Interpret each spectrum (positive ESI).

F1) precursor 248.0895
tall (25-100%) at m/z 121.1014 [C9H13+], 124.0872, 135.1171 [C10H15+], 248.0895 [C11H15NNaO4+ (precursor)].
medium (5-25%) at m/z 83.0857 [C6H11+], 131.0859 [C10H11+], 149.0961 [C10H13O+ loss of CH2NNaO3], 167.1068 [C10H15O2+ loss of CNNaO2], 177.0912 [C11H13O2+ loss of H2NNaO2], 213.1123.
-> Ion formula probably C11H15NNaO4+. Another ion of the same compound would help confirm this. (p = 0.78). RT = 2.6 min

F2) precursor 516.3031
tall (25-100%) at m/z 87.0441 [C4H7O2+], 89.0598 [C4H9O2+], 99.0441 [C5H7O2+], 133.0862 [C6H13O3+].
medium (5-25%) at m/z 69.0338 [C4H5O+], 70.0654, 83.0493 [C5H7O+], 86.0965, 111.0442 [C6H7O2+], 155.0705 [C8H11O3+].
-> Ion formula probably C22H46NO12+. (p = 0.69). RT = 2.6 min.
Candidates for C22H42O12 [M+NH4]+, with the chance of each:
  0.28 OCCOCCOCCOCCOC1COC2C(OCCOCCOCCOCCO)COC12
  0.06 O=C(CCCCC(=O)OCCOCCOCCOCCO)OCCOCCOCCOCCO
  0.03 OCCOCCOCCOCCOCCOC1COC2C(OCCOCCOCCO)COC12 (in silico)
  0.63 not listed

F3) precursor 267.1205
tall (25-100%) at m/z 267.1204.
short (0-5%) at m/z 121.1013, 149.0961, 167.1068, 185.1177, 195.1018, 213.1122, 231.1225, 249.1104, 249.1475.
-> Mass differences fit H2O to 249.1104. Fragments with one fitting formula: 121.1013 C9H13+. RT = 2.6 min

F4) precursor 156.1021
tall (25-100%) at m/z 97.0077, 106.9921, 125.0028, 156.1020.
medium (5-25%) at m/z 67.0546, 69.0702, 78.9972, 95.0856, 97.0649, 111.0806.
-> The ion is C8H14NO2+. Some main peaks are unassigned, so the spectrum may be mixed. RT = 2.6 min

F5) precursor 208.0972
tall (25-100%) at m/z 121.1014 [C9H13+ loss of C2HNO3], 163.1118.
medium (5-25%) at m/z 93.0699 [C7H9+], 101.0598 [C5H9O2+], 108.0445 [C6H6NO+], 119.0858 [C9H11+ loss of C2H3NO3], 135.1171, 145.1014, 149.0963 [C10H13O+ loss of CHNO2], 191.1069.
-> C11H14NO3+; most likely C11H15NO4 as [M+H-H2O]+. No structure assigned. A better scan would help confirm this. (p = 0.73). RT = 2.6 min

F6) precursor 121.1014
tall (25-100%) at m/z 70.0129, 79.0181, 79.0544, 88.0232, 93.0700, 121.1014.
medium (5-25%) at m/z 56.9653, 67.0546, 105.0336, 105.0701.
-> The ion is C9H13+. A better scan would help confirm this. RT = 2.6 min

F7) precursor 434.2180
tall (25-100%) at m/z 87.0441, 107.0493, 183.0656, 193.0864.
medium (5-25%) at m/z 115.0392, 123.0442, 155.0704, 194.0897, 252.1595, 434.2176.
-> Ranked ion formulas (unconfirmed): C23H32NO7+ 0.75. Under C23H32NO7+: fragment formulas: 252.1595 C14H22NO3+, 193.0864 C11H13O3+, 183.0656 C9H11O4+, 155.0704 C8H11O3+, 123.0442 C7H7O2+, 115.0392 C5H7O3+, 107.0493 C7H7O+, 87.0441 C4H7O2+. RT = 2.6 min

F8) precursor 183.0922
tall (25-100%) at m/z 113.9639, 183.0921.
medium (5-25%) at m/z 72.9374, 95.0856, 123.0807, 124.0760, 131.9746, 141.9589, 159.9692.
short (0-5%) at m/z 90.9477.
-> Ion formula probably C12H11N2+. This spectrum alone may not be enough to confirm it. Some main peaks are unassigned, so the spectrum may be mixed. RT = 2.5 min
